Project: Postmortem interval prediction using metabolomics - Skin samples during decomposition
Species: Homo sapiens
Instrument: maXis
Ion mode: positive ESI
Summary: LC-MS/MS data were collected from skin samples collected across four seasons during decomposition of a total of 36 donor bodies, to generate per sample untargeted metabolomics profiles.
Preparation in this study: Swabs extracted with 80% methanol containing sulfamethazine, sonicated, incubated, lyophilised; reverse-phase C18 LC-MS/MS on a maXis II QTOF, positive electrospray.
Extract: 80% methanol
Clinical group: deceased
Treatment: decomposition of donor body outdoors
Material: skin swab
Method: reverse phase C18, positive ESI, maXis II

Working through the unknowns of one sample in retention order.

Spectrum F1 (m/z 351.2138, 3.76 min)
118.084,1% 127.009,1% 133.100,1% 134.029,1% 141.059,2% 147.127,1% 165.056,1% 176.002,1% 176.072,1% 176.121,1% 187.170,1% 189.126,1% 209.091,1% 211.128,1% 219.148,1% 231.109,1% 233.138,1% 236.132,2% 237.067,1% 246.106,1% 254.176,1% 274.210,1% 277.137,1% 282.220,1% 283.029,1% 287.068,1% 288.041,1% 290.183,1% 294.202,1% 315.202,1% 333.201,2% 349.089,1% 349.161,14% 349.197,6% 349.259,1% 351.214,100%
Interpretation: Best ion formula, uncertain: C18H32NaO5+. A better scan would help confirm this.

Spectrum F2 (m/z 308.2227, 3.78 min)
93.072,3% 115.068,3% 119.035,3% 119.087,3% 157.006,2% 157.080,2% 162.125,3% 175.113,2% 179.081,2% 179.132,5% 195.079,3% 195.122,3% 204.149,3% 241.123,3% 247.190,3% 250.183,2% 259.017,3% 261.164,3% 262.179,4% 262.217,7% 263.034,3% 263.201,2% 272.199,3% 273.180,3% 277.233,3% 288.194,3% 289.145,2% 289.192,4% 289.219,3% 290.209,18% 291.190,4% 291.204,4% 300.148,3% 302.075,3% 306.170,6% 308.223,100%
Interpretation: Best ion formula, uncertain: C18H30NO3+.

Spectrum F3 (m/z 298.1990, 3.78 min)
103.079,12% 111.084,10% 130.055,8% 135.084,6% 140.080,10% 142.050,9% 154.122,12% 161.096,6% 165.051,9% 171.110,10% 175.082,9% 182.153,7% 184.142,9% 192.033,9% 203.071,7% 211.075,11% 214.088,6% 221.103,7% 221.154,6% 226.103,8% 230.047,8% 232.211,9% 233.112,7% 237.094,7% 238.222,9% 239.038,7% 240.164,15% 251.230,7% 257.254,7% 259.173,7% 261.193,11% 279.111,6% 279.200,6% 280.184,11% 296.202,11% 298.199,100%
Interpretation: Best ion formula, uncertain: C16H28NO4+. A better scan would help confirm this.

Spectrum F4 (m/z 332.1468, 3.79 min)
85.060,7% 98.096,6% [C6H12N+] 103.039,7% [C4H7O3+] 105.041,7% 121.037,8% 143.030,7% 144.102,10% [C7H14NO2+] 149.060,100% [C9H9O2+] 150.062,13% 155.104,7% 170.156,8% 173.104,8% 177.145,5% 184.175,5% 195.101,10% [C11H15O3+] 196.133,6% [C11H18NO2+] 202.152,6% 209.120,8% 210.128,15% [C15H16N+] 216.143,9% 222.155,7% 239.012,5% 247.070,8% 249.130,6% 283.156,6% 286.191,9% 286.249,7% 287.220,7% 295.190,7% 295.212,8% 296.223,6% 307.164,7% 313.736,6% 314.242,9% 317.344,9% 330.268,13%
Interpretation: Best ion formula, uncertain: C18H22NO5+. A better scan would help confirm this.

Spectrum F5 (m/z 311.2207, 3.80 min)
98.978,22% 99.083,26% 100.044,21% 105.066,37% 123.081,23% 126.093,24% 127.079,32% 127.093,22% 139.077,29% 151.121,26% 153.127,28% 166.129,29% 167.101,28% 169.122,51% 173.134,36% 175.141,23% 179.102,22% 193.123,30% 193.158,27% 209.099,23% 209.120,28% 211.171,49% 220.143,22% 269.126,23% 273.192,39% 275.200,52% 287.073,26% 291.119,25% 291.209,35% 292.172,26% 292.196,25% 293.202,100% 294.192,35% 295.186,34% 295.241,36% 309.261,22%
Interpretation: Best ion formula, uncertain: C18H31O4+. A better scan would help confirm this. Some main peaks are unassigned, so the spectrum may be mixed.

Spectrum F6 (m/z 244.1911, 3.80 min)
99.025,6% 112.109,5% 121.085,6% [C5H13O3+] 125.096,6% [C8H13O+] 133.085,5% 156.105,5% 170.106,5% 170.127,4% 173.130,6% 177.094,4% 187.067,5% 187.125,6% 191.143,5% [C13H19O+] 198.186,10% [C12H24NO+] 199.197,5% 221.075,6% 222.089,6% 225.156,4% 226.178,100% [C13H24NO2+] 227.191,15% 229.141,8% 241.011,6% 244.191,36% [C13H26NO3+ precursor]
Interpretation: Best ion formula, uncertain: C13H26NO3+.

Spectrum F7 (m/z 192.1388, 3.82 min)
89.007,2% 105.071,30% [C8H9+] 107.086,2% [C8H11+] 122.058,2% 122.096,31% [C8H12N+] 123.114,2% 135.043,2% 165.122,1% 181.135,2% 192.138,100% [C12H18NO+ precursor]
Interpretation: Tentatively C4 0 N-Acyl 2-phenylethylamine, CCCC(=O)NCCc1ccccc1 (C12H17NO, [M+H]+).
Ranked candidates for C12H17NO [M+H]+: C4 0 N-Acyl 2-phenylethylamine, CCCC(=O)NCCc1ccccc1: 51%; N-Phenethylisobutyramide, CC(C)C(=O)NCCc1ccccc1: 12%; none of these: 37%

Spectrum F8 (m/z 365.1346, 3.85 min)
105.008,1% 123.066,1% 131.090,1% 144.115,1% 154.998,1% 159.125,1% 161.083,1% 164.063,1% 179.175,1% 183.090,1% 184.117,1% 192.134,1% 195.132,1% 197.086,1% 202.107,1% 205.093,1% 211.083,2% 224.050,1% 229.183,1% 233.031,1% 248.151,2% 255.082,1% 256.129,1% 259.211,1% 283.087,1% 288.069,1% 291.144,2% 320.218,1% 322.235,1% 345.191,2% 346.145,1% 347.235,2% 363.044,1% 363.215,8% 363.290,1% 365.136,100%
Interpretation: The ion is C20H22NaO5+. Another ion of the same compound would help confirm this.

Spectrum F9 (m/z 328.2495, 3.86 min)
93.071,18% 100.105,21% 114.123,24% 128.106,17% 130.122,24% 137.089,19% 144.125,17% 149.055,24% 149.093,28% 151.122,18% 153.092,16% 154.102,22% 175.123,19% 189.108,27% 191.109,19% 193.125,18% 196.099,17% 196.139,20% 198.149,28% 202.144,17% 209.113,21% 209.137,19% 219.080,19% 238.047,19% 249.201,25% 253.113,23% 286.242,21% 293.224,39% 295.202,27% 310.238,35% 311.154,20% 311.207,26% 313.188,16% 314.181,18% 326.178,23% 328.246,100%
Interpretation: Best ion formula, uncertain: C18H34NO4+. A better scan would help confirm this. Some main peaks are unassigned, so the spectrum may be mixed.

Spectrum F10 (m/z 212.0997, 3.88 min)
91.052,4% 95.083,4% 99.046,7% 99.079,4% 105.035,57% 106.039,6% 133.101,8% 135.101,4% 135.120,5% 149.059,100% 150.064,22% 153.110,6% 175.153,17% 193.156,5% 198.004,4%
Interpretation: C11H15O4+; most likely C11H14O4 as [M+H]+. No structure assigned. The selected precursor is its M+1 isotope peak.

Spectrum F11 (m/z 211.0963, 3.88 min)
105.028,14% 119.088,5% 135.123,8% 149.020,7% 149.061,100% [C9H9O2+] 150.064,15% 175.149,8% 176.147,7% 193.156,10% 194.155,7% 211.096,9% [C11H15O4+ precursor]
Interpretation: Best ion formula, uncertain: C11H15O4+.

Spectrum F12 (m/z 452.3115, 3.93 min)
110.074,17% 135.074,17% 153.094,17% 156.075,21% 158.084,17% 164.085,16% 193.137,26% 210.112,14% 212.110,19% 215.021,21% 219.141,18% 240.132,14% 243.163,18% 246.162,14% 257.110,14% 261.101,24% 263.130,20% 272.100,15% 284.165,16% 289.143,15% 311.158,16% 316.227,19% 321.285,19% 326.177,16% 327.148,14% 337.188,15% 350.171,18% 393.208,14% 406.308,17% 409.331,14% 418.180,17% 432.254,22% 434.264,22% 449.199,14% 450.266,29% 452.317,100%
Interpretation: Best ion formula, uncertain: C24H42N3O5+. The call may need more than this one scan.

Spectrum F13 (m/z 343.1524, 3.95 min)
99.024,5% 105.035,22% [C7H5O+] 106.039,5% 111.067,5% 123.041,5% 123.078,5% 135.122,5% 155.079,5% 158.111,5% 158.156,8% 159.099,4% 163.026,8% 163.075,100% [C10H11O2+] 164.045,14% 164.082,13% 172.116,8% 185.067,5% 185.120,4% 189.116,4% 193.120,5% 199.129,5% 211.125,4% 217.149,5% 226.187,5% 229.108,6% [C11H17O5+] 230.163,13% 231.155,5% 291.195,4% 293.224,4% 311.212,5% 323.225,4% 325.258,8% 326.264,7% 327.190,5% 341.231,5% 341.287,7%
Interpretation: Likely Di(propylene glycol) dibenzoate, CC(COCC(C)OC(=O)c1ccccc1)OC(=O)c1ccccc1 or a close isomer (C20H22O5, [M+H]+).
Ranked candidates for C20H22O5 [M+H]+: Di(propylene glycol) dibenzoate, CC(COCC(C)OC(=O)c1ccccc1)OC(=O)c1ccccc1: 43%; 2-(2-benzoyloxypropoxy)propyl benzoate, CC(COC(=O)c1ccccc1)OCC(C)OC(=O)c1ccccc1: 6%; 3-(3-benzoyloxypropoxy)propyl benzoate, O=C(OCCCOCCCOC(=O)c1ccccc1)c1ccccc1: 5%; none of these: 46%

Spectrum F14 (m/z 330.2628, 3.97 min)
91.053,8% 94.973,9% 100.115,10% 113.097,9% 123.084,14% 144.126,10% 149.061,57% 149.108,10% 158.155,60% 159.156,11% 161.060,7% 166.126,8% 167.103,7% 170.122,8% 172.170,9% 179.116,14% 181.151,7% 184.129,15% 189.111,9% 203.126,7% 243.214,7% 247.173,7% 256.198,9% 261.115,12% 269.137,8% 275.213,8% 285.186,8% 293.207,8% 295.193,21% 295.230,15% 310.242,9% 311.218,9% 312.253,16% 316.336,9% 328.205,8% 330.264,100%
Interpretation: Best ion formula, uncertain: C18H36NO4+.

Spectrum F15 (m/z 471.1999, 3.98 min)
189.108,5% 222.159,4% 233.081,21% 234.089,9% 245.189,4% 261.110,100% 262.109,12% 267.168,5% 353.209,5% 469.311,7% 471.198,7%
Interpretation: C24H32NaO8+; most likely C24H32O8 as [M+Na]+. No structure assigned. A better scan would help confirm this.

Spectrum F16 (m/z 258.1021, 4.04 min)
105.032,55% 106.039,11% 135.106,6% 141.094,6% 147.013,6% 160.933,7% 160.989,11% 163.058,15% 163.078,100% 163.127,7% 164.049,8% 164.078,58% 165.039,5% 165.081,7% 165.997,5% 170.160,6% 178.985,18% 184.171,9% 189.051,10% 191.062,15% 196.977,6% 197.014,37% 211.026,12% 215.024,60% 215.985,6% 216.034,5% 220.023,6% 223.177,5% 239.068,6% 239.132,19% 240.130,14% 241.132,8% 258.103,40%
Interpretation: Probably not a sample metabolite as such: calcium adduct ion, CaC10H20NO4+.
